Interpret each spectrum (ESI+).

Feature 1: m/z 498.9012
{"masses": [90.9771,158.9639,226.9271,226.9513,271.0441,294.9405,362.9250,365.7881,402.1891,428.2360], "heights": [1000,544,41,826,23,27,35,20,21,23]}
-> Probably not a sample metabolite as such: salt cluster ion, C7H3O10F6Na6+. Retention 1207 s.

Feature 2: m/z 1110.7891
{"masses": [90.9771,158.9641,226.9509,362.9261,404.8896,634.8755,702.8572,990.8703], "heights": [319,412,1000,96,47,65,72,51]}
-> Probably not a sample metabolite as such: salt cluster ion, C16H12O28F6Na15+. Retention 1219 s.

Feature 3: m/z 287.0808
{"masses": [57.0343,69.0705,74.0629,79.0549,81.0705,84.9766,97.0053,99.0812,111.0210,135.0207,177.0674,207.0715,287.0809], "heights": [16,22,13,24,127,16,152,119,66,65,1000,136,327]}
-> [M+H]+ of C9H20O6P2; a weak lead is CCC1(COP(C)(=O)OC)COP(C)(=O)OC1 or something close to it. Class: Organooxygen compounds. Retention 1231 s.
Ranked candidates for C9H20O6P2 [M+H]+: CCC1(COP(C)(=O)OC)COP(C)(=O)OC1: 0.45; not listed: 0.55
Assigned peaks: 287.0809 = C9H21O6P2+ precursor; 177.0674 = C7H14O3P+; 135.0207 = C4H8O3P+; 111.0210 = C2H8O3P+; 99.0812 = C6H11O+; 97.0053 = CH6O3P+; 81.0705 = C6H9+

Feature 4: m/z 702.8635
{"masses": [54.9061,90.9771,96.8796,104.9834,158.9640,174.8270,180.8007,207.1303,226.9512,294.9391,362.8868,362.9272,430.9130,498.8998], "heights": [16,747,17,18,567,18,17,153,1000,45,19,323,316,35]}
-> Probably not a sample metabolite as such: salt cluster ion, C10H10O20Na11+. A better scan would help confirm this. Retention 1210 s.

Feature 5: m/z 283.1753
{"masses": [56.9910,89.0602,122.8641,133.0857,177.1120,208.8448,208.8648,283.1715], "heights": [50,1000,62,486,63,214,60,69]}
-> Likely Hexaethylene glycol, OCCOCCOCCOCCOCCOCCO or a close isomer (C12H26O7, [M+H]+). Retention 1244 s.
Ranked candidates for C12H26O7 [M+H]+: Hexaethylene glycol, OCCOCCOCCOCCOCCOCCO: 0.40; not listed: 0.60
Assigned peaks: 177.1120 = C8H17O4+; 133.0857 = C6H13O3+; 89.0602 = C4H9O2+

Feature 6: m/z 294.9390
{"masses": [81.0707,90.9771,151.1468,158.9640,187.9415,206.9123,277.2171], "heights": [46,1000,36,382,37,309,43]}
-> Reads as inorganic or metal-containing ion. Retention 1238 s.

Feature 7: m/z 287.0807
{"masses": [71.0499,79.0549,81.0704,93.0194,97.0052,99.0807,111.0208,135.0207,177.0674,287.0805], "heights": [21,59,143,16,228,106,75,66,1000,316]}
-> [M+H]+ of C9H20O6P2; a weak lead is CCC1(COP(C)(=O)OC)COP(C)(=O)OC1 or something close to it. Retention 1205 s.
Ranked candidates for C9H20O6P2 [M+H]+: CCC1(COP(C)(=O)OC)COP(C)(=O)OC1: 0.46; not listed: 0.54
Assigned peaks: 287.0805 = C9H21O6P2+ precursor; 177.0674 = C7H14O3P+; 135.0207 = C4H8O3P+; 111.0208 = C2H8O3P+; 99.0807 = C6H11O+; 97.0052 = CH6O3P+; 81.0704 = C6H9+; 79.0549 = C6H7+

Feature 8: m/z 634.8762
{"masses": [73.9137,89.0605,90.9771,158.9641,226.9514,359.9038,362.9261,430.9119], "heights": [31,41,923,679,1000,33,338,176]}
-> Reads as inorganic or metal-containing ion. Retention 1207 s.

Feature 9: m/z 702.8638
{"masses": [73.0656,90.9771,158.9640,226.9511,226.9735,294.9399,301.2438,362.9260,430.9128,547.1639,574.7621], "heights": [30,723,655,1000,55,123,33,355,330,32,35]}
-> Probably not a sample metabolite as such: salt cluster ion, C10H10O20Na11+. A better scan would help confirm this. Retention 1238 s.

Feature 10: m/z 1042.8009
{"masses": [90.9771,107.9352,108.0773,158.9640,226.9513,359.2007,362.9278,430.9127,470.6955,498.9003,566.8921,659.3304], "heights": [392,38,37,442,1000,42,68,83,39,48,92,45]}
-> Probably not a sample metabolite as such: salt cluster ion, C15H11O26F6Na14+. Retention 1211 s.

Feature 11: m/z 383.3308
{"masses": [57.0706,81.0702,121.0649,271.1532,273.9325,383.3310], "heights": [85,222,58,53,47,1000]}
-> Tentative composition C27H43O+. Retention 1226 s.
Ranked candidates for C27H42O [M+H]+: CCCCCCC1CCC2CC(C3CCc4cc(OC)ccc4C3)CCC2C1: 0.23; CC(C)CCCC(C)C1CCC2C3C(C=O)=C4C=CCCC4(C)C3CCC12C: 0.12; CC(C)CCCC(C)C1CCC2C3CC=C4C(=O)C=CCC4(C)C3CCC12C: 0.12; CC(C)CCCC(C)C1CCC2C3CCC4=CC(=O)C=CC4(C)C3CCC12C: 0.08; CC(C)CCCC(C)C1CCC2C3CC(=O)C4=CC=CCC4(C)C3CCC12C: 0.08; not listed: 0.37
Assigned peaks: 383.3310 = C27H43O+ precursor; 121.0649 = C8H9O+; 81.0702 = C6H9+; 57.0706 = C4H9+

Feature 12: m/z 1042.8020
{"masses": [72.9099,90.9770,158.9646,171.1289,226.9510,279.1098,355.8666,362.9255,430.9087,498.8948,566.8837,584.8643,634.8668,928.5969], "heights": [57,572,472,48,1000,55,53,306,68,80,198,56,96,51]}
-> Probably not a sample metabolite as such: salt cluster ion, C15H11O26F6Na14+. Retention 1232 s.

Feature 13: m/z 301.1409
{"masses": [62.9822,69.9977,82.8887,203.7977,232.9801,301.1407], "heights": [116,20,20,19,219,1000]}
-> Tentative composition C16H22NaO4+. Retention 1202 s.

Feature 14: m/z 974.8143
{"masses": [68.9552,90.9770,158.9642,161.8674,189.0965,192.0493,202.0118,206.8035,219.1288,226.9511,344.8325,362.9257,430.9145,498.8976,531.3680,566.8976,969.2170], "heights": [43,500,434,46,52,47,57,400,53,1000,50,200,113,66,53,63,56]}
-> Probably not a sample metabolite as such: salt cluster ion, C14H10O24F6Na13+. Retention 1232 s.

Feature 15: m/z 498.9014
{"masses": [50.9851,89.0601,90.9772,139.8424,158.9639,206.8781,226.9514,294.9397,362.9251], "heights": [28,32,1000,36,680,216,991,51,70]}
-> Probably not a sample metabolite as such: salt cluster ion, C7H3O10F6Na6+. Retention 1235 s.

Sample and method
Organism: Homo sapiens
Acquired on: Q-Exactive HF
Treatment: after mindfulness training
Time: after training
Dataset: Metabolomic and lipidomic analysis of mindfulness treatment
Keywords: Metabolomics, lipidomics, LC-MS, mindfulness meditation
